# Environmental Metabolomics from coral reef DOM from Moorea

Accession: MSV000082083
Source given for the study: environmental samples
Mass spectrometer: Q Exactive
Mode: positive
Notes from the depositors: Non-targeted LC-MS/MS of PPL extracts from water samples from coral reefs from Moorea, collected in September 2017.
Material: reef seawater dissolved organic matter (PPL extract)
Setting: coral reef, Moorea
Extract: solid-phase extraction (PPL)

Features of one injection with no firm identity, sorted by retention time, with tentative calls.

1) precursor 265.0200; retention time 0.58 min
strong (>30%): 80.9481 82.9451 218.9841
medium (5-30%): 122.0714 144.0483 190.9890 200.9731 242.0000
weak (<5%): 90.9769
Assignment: Reads as inorganic or metal-containing ion. This scan alone may not settle the call.

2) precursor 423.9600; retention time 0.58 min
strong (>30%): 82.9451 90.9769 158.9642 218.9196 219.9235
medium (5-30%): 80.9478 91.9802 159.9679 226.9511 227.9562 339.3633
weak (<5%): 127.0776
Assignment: Reads as inorganic or metal-containing ion.

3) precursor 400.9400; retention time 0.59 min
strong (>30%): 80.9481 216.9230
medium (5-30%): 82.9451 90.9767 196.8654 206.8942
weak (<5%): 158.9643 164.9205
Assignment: Reads as inorganic or metal-containing ion.

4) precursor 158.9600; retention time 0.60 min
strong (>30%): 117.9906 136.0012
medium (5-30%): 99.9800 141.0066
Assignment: Reads as inorganic or metal-containing ion. This scan alone may not settle the call.

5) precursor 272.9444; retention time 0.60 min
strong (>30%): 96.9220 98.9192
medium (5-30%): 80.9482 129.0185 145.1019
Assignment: Reads as inorganic or metal-containing ion.

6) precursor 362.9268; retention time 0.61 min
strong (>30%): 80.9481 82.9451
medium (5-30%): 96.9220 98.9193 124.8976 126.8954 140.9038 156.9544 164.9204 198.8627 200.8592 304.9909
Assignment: Reads as inorganic or metal-containing ion.

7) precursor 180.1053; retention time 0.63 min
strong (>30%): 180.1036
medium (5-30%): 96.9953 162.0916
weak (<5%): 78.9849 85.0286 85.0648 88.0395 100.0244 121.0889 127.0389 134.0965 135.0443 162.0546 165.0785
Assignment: Unassigned.

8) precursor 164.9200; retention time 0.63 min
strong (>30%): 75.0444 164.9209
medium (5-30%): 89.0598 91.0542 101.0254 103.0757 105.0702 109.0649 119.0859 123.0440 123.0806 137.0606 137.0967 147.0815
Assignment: Unknown.

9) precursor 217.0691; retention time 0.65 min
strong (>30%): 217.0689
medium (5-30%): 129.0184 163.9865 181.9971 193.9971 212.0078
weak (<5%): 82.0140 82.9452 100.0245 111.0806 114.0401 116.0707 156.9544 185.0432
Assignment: Ion formula probably C7H14NaO6+. This scan alone may not settle the call.

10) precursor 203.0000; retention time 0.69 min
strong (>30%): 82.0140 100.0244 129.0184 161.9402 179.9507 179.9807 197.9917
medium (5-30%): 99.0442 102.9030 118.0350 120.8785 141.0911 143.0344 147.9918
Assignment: Fragments with one fitting formula: 143.0344 C6H7O4+, 129.0184 C5H5O4+, 99.0442 C5H7O2+.

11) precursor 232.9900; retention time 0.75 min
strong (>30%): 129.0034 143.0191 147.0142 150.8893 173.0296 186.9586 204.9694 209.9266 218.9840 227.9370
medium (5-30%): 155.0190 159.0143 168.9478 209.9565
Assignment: Reads as inorganic or metal-containing ion. This scan alone may not settle the call.

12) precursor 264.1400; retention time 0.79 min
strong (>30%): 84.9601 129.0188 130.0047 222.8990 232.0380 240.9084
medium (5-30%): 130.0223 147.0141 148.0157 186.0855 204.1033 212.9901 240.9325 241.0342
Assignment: No annotation.

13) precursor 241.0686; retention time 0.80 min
strong (>30%): 84.9600 107.0857 125.0962 167.0708 [C9H11O3+ loss of H3NaO3] 181.0477 [C7H10NaO4+ loss of C2H4O2] 241.0686 [C9H14NaO6+ precursor]
medium (5-30%): 99.0439 [C5H7O2+] 107.0491 [C7H7O+] 159.0656 [C7H11O4+ loss of C2H3NaO2] 163.0757 181.0861 205.1223 209.1172 223.1306
Assignment: Ion formula probably C9H14NaO6+.
Structure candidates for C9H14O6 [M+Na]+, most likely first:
  triacetin, CC(=O)OCC(COC(C)=O)OC(C)=O (32%)
  3-acetyloxy-2-(acetyloxymethyl)-2-methylpropanoic acid, CC(=O)OCC(C)(COC(C)=O)C(=O)O (5%)
  something else (63%)

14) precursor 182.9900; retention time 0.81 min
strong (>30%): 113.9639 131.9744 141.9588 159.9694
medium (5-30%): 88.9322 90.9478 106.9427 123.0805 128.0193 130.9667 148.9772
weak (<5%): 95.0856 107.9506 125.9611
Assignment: Reads as inorganic or metal-containing ion.

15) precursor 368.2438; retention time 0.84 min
strong (>30%): 126.0551 [C6H8NO2+] 138.0552 [C7H8NO2+] 168.0656 [C8H10NO3+] 186.0767 [C8H12NO4+] 204.0874 [C8H14NO5+] 273.1484 [C17H21O3+ loss of C3H13NO2]
medium (5-30%): 84.0449 [C4H6NO+] 85.0290 [C4H5O2+] 97.0288 [C5H5O2+] 144.0661 [C6H10NO3+] 162.0760 [C6H12NO4+] 245.1552 291.1609 305.1765
Assignment: Ion formula probably C20H34NO5+.
